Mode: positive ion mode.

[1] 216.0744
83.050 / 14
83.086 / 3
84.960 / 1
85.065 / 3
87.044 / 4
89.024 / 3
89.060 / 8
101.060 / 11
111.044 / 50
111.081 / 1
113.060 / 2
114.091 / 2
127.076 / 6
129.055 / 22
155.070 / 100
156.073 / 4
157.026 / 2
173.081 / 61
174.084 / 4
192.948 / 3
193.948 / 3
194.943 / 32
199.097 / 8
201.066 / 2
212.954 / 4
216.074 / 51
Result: Best ion formula, uncertain: C9H11N3NaO2+. Another ion of the same compound would help confirm this. Confidence 0.88. Observed at 1.3 min.

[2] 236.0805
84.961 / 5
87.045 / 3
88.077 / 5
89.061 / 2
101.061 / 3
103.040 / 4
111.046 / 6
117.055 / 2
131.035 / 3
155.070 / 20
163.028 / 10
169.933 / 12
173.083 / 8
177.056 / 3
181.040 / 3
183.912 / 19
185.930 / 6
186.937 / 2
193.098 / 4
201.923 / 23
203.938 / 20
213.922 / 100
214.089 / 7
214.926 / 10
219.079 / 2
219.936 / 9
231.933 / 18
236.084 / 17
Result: Small ions: 111.046 C6H7O2+, 88.077 C4H10NO+. Observed at 1.3 min.

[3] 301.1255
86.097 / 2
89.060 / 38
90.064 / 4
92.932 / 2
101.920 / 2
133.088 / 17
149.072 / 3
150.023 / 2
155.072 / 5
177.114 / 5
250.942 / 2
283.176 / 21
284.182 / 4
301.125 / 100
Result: Ion C13H18N4NaO3+, likely [M+Na]+ of C13H18N4O3; structure open. Another ion of the same compound would help confirm this. Confidence 0.76. Observed at 1.3 min.

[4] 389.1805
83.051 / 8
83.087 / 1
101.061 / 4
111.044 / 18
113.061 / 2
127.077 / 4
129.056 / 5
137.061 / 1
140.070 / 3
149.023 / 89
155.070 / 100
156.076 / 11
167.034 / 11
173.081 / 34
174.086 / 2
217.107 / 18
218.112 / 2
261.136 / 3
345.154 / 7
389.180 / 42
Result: Tentatively 1,4,7,14,17-pentaoxacyclotricosane-8,13,18,23-tetrone, O=C1CCCCC(=O)OCCOC(=O)CCCCC(=O)OCCOCCO1 (C18H28O9, [M+H]+). Confidence 0.65. Observed at 1.2 min.
Chance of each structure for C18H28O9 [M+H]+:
- 1,4,7,14,17-pentaoxacyclotricosane-8,13,18,23-tetrone, O=C1CCCCC(=O)OCCOC(=O)CCCCC(=O)OCCOCCO1: 65%
- something else: 35%

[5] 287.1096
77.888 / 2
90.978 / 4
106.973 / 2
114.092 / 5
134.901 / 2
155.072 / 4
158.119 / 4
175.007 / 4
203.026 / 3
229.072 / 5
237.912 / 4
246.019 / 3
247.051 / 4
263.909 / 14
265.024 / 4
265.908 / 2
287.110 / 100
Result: Best ion formula, uncertain: C11H20NaO7+. Another ion of the same compound would help confirm this. Observed at 1.3 min.

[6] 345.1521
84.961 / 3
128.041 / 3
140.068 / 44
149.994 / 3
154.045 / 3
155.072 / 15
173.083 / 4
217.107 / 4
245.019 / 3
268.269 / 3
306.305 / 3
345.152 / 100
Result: Best ion formula, uncertain: C14H26NaO8+. Another ion of the same compound would help confirm this. Observed at 1.2 min.

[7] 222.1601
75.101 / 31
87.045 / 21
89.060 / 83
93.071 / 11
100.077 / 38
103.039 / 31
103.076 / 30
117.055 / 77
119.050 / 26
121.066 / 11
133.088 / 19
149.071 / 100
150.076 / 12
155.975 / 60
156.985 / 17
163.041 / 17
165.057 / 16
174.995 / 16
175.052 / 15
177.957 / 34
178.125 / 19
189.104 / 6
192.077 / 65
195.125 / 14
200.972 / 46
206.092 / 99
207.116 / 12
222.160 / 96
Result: Ion C12H20N3O+, likely [M+H]+ of C12H19N3O; structure open. Some main peaks are unassigned, so the spectrum may be mixed. Observed at 1.3 min.

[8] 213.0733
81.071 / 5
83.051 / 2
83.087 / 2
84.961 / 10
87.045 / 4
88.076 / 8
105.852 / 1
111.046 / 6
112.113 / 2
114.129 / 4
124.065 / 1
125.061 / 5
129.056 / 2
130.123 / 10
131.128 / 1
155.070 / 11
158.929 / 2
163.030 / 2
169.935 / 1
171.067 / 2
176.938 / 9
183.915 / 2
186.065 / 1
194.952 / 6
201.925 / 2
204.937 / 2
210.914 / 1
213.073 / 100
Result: Best ion formula, uncertain: C8H14NaO5+. This scan alone may not settle the call. Observed at 1.2 min.

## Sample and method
Organism: Homo sapiens
Instrument: Q Exactive
Study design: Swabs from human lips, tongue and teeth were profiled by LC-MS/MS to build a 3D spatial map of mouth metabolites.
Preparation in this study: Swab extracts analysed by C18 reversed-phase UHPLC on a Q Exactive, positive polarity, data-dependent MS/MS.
Method: C18 RP-UHPLC, Q Exactive, positive mode
Material: mouth swab
Data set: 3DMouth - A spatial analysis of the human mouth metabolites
